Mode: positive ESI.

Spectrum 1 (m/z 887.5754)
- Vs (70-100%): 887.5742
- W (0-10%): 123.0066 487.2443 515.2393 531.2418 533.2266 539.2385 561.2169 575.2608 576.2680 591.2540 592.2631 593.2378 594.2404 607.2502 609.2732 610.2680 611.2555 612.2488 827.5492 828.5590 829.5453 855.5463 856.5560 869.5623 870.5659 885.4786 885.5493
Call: Neutral losses: H2O to 869.5623, CH4O to 855.5463. No formula scored well. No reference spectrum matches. RT = 445 s

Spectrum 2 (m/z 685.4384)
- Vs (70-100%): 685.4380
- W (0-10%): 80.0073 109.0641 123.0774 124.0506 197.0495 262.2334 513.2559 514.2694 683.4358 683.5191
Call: Composition C42H63NaO4P+; not identified further. This ion alone may not settle the call. RT = 459 s

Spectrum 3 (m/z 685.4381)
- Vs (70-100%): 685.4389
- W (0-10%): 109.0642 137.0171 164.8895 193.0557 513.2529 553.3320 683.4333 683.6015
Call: Composition C42H63NaO4P+; not identified further. This ion alone may not settle the call. RT = 402 s

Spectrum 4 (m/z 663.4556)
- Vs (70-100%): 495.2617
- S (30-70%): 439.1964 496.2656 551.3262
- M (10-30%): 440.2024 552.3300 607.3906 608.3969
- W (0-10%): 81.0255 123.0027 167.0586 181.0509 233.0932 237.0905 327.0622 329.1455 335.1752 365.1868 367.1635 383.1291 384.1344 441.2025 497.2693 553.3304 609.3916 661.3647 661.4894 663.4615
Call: Composition C42H64O4P+; not identified further. This scan alone may not settle the call. RT = 435 s

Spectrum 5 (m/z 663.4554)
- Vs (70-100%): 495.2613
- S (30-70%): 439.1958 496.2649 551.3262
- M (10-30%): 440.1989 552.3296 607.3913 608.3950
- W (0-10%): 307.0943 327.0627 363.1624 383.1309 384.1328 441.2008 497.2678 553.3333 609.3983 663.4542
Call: Composition C42H64O4P+; not identified further. This scan alone may not settle the call. RT = 400 s

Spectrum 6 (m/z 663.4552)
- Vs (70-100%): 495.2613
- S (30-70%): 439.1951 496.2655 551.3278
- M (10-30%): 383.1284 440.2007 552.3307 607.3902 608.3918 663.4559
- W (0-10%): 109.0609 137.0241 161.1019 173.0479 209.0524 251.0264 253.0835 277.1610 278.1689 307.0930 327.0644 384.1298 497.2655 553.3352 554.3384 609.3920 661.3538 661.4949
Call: Composition C42H64O4P+; not identified further. This scan alone may not settle the call. RT = 394 s

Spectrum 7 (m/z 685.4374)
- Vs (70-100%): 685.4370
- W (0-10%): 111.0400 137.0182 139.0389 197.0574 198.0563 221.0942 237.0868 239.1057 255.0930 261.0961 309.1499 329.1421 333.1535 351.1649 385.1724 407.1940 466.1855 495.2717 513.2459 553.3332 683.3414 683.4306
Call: Tentative composition C42H63NaO4P+. This ion alone may not settle the call. RT = 426 s

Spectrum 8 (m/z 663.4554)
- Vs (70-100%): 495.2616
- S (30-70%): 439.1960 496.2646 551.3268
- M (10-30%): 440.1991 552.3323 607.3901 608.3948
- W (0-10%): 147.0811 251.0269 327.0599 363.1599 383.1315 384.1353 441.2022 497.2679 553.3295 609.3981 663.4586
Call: Composition C42H64O4P+; not identified further. This scan alone may not settle the call. RT = 402 s

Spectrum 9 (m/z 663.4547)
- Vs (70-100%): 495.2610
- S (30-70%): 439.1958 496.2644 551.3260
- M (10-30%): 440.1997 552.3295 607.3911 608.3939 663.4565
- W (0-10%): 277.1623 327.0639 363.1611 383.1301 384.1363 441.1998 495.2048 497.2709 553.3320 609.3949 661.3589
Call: Composition C42H64O4P+; not identified further. This scan alone may not settle the call. RT = 396 s

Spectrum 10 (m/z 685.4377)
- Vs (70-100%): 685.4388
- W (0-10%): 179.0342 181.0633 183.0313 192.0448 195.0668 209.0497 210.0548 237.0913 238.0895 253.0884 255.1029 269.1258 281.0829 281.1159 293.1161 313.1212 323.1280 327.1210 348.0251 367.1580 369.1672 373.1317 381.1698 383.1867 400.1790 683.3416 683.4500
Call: Composition C42H63NaO4P+; not identified further. This ion alone may not settle the call. RT = 387 s

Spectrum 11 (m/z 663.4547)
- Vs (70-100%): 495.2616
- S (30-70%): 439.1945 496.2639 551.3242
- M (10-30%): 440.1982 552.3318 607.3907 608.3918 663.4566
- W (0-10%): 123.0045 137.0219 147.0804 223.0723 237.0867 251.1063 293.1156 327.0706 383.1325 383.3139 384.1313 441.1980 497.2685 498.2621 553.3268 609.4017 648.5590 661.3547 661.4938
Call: Composition C42H64O4P+; not identified further. This scan alone may not settle the call. RT = 437 s

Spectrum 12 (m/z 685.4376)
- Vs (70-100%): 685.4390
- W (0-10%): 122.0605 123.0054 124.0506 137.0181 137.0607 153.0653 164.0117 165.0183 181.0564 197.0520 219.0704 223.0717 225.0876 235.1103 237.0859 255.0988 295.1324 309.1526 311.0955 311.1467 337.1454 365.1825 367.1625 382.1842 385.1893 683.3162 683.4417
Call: Composition C42H63NaO4P+; not identified further. This ion alone may not settle the call. RT = 389 s

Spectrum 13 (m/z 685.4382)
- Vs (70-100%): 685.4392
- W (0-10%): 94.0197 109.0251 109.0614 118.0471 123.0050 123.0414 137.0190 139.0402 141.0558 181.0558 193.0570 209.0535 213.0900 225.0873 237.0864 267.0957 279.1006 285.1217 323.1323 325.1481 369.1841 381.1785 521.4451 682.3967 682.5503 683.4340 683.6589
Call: Composition C42H63NaO4P+; not identified further. This ion alone may not settle the call. RT = 383 s

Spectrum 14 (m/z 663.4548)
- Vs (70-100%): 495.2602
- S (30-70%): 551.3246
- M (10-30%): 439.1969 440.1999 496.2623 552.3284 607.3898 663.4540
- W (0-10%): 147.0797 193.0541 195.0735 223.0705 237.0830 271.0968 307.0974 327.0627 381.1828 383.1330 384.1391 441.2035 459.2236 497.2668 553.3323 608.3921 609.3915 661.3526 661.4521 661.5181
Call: Composition C42H64O4P+; not identified further. This scan alone may not settle the call. Some main peaks are unassigned, so the spectrum may be mixed. RT = 441 s

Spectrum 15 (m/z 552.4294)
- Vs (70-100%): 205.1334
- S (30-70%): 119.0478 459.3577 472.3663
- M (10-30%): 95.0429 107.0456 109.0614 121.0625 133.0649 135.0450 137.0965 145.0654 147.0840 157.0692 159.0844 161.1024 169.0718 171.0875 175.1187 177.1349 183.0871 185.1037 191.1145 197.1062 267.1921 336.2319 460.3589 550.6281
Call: By mass alone: 171.0875 C6H11N4O2+, 169.0718 C6H9N4O2+, 137.0965 C9H13O+. No formula scored well. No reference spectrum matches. RT = 422 s

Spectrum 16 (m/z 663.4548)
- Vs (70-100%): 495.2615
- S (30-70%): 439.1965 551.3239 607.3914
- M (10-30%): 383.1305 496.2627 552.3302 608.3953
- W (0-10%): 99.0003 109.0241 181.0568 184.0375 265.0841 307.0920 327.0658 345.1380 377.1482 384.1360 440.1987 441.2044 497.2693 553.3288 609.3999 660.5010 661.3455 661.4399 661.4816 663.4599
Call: Composition C42H64O4P+; not identified further. This scan alone may not settle the call. RT = 439 s

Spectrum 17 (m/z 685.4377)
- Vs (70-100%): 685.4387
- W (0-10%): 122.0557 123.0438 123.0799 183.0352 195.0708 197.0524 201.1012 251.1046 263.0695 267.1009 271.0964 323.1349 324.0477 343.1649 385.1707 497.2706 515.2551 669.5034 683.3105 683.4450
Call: Tentative composition C42H63NaO4P+. This ion alone may not settle the call. RT = 422 s

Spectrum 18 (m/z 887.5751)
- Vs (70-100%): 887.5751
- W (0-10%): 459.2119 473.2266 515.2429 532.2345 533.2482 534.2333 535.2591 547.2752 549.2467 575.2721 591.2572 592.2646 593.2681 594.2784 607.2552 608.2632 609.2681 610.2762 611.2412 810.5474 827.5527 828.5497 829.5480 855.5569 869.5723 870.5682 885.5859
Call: Neutral losses: C2H4O2 to 827.5527. No formula scored well. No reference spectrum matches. RT = 443 s

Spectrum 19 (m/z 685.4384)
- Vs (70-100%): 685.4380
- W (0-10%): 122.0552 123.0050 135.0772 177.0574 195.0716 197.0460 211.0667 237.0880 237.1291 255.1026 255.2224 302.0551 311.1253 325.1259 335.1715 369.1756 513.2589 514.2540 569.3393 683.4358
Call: Tentative composition C42H63NaO4P+. This ion alone may not settle the call. RT = 424 s

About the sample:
Sample origin: Pseudo-nitzschia multistriata
Instrument: impact HD
Preparation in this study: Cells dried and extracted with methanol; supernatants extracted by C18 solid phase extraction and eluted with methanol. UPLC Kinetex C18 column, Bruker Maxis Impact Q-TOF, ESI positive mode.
Material: cells (endometabolome)
Study: Pseudo-nitzschia multistriata
Tags: Pseudo-nitzschia, Natural Products, Endometabolome, Exometabolome
Accession: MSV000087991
